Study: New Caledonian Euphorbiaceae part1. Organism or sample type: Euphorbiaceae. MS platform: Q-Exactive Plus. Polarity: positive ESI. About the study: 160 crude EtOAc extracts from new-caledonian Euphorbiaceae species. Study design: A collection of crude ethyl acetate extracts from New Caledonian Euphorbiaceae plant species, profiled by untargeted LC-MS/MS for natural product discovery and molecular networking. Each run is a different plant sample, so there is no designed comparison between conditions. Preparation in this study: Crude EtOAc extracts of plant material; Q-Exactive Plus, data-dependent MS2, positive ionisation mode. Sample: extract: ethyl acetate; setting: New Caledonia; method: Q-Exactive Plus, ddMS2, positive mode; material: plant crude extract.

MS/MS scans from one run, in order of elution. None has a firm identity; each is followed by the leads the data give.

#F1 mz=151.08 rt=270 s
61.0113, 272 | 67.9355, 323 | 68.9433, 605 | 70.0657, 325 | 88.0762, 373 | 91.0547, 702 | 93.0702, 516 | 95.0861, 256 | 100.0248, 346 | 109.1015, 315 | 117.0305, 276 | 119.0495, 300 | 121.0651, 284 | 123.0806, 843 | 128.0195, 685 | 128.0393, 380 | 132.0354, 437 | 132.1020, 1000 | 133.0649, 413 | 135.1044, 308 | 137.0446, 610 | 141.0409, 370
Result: Formula: undetermined. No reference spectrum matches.

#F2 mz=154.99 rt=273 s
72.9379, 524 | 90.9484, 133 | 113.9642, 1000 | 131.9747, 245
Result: Reads as inorganic or metal-containing ion.

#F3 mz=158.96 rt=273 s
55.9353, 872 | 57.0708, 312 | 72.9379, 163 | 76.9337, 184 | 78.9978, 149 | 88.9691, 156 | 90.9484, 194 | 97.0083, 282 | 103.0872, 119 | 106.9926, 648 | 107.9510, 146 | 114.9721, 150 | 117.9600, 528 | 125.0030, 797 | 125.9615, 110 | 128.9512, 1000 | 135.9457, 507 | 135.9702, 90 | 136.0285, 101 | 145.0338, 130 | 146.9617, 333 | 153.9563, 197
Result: Reads as inorganic or metal-containing ion.

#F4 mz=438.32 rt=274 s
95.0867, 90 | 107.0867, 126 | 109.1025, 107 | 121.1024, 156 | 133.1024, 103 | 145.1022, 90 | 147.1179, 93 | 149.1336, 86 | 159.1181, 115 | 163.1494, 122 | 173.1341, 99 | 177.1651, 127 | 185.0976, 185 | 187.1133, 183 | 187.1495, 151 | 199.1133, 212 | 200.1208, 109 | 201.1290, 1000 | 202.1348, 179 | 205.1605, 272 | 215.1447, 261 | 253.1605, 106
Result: Low-mass fragments fit 149.1336 C11H17+, 147.1179 C11H15+, 145.1022 C11H13+. Formula: undetermined. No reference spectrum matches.

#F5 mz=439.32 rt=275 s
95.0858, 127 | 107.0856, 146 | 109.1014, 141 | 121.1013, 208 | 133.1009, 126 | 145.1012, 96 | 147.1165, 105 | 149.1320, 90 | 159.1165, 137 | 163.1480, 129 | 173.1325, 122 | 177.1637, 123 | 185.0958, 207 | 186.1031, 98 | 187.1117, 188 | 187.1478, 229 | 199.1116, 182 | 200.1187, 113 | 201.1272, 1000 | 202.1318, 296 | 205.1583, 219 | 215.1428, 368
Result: Low-mass fragments fit 173.1325 C13H17+, 163.1480 C12H19+, 159.1165 C12H15+, 149.1320 C11H17+, 147.1165 C11H15+, 145.1012 C11H13+, 109.1014 C8H13+, 107.0856 C8H11+, 95.0858 C7H11+. Formula: undetermined. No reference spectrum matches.

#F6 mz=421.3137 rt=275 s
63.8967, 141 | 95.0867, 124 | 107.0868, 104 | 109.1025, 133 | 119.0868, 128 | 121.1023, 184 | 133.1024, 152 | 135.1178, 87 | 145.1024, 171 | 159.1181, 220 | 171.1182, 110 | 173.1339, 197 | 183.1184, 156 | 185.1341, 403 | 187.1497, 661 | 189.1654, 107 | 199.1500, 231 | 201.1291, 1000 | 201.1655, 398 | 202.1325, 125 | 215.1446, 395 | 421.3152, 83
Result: Formula: undetermined. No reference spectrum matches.

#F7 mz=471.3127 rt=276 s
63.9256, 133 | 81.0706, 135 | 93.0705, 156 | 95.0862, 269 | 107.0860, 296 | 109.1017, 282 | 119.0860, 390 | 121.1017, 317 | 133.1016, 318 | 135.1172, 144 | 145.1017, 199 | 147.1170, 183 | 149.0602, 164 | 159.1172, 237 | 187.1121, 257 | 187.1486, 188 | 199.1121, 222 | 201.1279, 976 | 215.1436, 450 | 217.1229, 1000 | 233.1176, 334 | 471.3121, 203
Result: Low-mass fragments fit 159.1172 C12H15+, 147.1170 C11H15+, 145.1017 C11H13+, 119.0860 C9H11+, 109.1017 C8H13+, 107.0860 C8H11+, 95.0862 C7H11+, 93.0705 C7H9+, 81.0706 C6H9+. Formula: undetermined. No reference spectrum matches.

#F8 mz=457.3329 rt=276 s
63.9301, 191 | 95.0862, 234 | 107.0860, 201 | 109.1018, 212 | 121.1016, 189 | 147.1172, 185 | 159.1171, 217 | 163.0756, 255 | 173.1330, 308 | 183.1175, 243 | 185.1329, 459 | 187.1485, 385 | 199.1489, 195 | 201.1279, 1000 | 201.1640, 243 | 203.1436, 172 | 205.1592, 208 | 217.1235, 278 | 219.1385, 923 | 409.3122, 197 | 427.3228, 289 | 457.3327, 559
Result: Low-mass fragments fit 173.1330 C13H17+, 159.1171 C12H15+, 147.1172 C11H15+, 109.1018 C8H13+, 107.0860 C8H11+, 95.0862 C7H11+. Formula: undetermined. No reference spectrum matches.

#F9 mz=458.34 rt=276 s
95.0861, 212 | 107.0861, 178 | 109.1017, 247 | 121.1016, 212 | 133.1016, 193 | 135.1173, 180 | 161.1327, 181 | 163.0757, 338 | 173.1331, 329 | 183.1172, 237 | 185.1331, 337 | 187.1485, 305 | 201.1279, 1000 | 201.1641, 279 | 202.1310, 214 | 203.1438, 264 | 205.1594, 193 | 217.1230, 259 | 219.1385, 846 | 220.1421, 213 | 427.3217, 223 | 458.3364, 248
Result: Low-mass fragments fit 173.1331 C13H17+, 161.1327 C12H17+, 109.1017 C8H13+, 107.0861 C8H11+, 95.0861 C7H11+. Formula: undetermined. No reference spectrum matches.

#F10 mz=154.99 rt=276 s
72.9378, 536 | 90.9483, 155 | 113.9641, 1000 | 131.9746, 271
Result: Reads as inorganic or metal-containing ion.

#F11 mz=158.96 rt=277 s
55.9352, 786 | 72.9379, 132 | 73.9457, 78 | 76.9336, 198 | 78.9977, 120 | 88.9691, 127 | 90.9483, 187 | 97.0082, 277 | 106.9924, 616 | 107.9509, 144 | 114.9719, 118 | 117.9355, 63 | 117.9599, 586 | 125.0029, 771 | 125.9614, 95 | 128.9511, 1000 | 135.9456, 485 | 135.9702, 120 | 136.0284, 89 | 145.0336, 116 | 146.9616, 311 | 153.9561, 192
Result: Reads as inorganic or metal-containing ion.

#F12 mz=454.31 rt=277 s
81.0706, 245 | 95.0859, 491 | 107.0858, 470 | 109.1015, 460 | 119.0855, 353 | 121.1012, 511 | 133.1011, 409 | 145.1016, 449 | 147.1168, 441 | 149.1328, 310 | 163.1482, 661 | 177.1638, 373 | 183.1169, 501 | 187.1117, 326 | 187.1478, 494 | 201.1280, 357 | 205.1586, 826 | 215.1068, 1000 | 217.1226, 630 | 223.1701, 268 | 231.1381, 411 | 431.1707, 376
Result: Low-mass fragments fit 163.1482 C12H19+, 149.1328 C11H17+, 147.1168 C11H15+, 145.1016 C11H13+, 119.0855 C9H11+, 109.1015 C8H13+, 107.0858 C8H11+, 95.0859 C7H11+, 81.0706 C6H9+. Formula: undetermined. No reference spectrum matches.

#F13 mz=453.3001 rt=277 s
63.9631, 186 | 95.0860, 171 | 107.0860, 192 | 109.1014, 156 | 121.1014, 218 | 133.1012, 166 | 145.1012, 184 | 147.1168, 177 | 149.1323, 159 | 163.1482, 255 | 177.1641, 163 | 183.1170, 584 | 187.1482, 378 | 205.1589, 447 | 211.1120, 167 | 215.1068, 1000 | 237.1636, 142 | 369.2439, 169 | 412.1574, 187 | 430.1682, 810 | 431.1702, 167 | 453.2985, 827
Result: Low-mass fragments fit 163.1482 C12H19+, 149.1323 C11H17+, 147.1168 C11H15+, 145.1012 C11H13+, 109.1014 C8H13+, 107.0860 C8H11+, 95.0860 C7H11+. Formula: undetermined. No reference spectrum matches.

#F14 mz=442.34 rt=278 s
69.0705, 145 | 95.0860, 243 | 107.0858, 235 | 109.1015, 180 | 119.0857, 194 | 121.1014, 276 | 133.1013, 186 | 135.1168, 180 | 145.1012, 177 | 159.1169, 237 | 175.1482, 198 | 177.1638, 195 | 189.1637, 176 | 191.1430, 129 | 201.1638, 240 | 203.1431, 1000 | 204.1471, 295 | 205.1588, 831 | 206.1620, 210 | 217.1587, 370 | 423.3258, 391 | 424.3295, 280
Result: Likely formula C29H44O3 ([M+H]+, ion C29H45O3+). Class: Prenol lipids. What was isolated is the M+1 isotope of that ion.

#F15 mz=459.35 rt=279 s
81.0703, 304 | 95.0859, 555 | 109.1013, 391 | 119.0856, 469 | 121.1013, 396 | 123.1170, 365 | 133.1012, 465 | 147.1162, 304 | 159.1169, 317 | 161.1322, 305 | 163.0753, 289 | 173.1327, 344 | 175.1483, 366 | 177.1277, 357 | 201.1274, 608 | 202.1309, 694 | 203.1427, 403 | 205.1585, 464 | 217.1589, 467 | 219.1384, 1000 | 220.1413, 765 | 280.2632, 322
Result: Low-mass fragments fit 173.1327 C13H17+, 161.1322 C12H17+, 159.1169 C12H15+, 147.1162 C11H15+, 123.1170 C9H15+, 119.0856 C9H11+, 109.1013 C8H13+, 95.0859 C7H11+, 81.0703 C6H9+. Formula: undetermined. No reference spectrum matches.

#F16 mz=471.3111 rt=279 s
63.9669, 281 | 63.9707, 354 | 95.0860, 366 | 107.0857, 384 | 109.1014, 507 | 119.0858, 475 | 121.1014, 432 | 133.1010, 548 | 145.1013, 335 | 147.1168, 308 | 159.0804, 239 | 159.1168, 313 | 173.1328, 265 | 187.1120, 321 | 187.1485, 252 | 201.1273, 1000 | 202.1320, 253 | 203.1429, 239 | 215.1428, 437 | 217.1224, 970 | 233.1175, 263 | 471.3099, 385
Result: Low-mass fragments fit 173.1328 C13H17+, 159.1168 C12H15+, 147.1168 C11H15+, 145.1013 C11H13+, 119.0858 C9H11+, 109.1014 C8H13+, 107.0857 C8H11+, 95.0860 C7H11+. Formula: undetermined. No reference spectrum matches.

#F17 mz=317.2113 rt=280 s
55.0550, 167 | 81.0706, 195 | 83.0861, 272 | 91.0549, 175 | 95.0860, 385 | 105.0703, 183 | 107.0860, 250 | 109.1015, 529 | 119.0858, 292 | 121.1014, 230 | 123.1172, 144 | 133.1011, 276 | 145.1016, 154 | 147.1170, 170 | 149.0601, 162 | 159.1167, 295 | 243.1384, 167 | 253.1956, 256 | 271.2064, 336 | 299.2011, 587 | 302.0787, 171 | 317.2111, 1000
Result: Low-mass fragments fit 159.1167 C12H15+, 147.1170 C11H15+, 145.1016 C11H13+, 123.1172 C9H15+, 119.0858 C9H11+, 109.1015 C8H13+, 107.0860 C8H11+, 105.0703 C8H9+, 95.0860 C7H11+, 91.0549 C7H7+, 83.0861 C6H11+, 81.0706 C6H9+, 55.0550 C4H7+. Formula: undetermined. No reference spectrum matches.

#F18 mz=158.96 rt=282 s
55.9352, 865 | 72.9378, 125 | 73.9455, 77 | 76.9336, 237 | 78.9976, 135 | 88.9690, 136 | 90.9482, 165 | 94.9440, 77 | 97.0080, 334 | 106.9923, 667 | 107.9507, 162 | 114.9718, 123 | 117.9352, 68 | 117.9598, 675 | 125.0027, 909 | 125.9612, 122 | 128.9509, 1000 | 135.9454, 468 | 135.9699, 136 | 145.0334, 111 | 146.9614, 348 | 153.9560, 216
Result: Reads as inorganic or metal-containing ion.

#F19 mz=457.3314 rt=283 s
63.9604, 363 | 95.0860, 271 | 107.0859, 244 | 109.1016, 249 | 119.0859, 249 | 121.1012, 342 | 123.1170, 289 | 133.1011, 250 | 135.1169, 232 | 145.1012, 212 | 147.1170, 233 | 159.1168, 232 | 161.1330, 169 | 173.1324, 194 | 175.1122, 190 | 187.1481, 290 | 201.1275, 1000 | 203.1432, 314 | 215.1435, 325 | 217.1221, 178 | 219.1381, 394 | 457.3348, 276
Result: Low-mass fragments fit 173.1324 C13H17+, 161.1330 C12H17+, 159.1168 C12H15+, 147.1170 C11H15+, 145.1012 C11H13+, 123.1170 C9H15+, 119.0859 C9H11+, 109.1016 C8H13+, 107.0859 C8H11+, 95.0860 C7H11+. Formula: undetermined. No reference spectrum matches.

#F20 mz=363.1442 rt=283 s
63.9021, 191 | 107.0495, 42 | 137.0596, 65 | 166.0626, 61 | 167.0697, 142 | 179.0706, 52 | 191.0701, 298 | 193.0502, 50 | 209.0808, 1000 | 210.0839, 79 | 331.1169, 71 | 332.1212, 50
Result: Formula: undetermined. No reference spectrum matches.

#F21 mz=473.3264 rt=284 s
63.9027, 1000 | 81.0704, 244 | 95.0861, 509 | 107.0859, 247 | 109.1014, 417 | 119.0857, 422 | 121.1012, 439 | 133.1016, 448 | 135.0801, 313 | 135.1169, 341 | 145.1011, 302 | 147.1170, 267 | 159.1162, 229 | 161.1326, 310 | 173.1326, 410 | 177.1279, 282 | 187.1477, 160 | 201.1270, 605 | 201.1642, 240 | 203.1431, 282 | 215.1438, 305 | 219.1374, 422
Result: Low-mass fragments fit 173.1326 C13H17+, 161.1326 C12H17+, 147.1170 C11H15+, 145.1011 C11H13+, 119.0857 C9H11+, 109.1014 C8H13+, 107.0859 C8H11+, 95.0861 C7H11+, 81.0704 C6H9+. Formula: undetermined. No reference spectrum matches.

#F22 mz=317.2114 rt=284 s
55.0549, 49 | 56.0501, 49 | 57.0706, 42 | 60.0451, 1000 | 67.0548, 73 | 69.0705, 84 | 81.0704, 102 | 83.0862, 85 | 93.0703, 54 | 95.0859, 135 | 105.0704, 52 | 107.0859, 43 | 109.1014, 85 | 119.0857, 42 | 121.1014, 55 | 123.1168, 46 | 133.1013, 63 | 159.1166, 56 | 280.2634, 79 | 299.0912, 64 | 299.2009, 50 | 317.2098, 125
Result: Low-mass fragments fit 159.1166 C12H15+, 109.1014 C8H13+, 105.0704 C8H9+, 95.0859 C7H11+, 93.0703 C7H9+, 83.0862 C6H11+, 81.0704 C6H9+, 69.0705 C5H9+, 67.0548 C5H7+, 60.0451 C2H6NO+. Formula: undetermined. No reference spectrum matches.
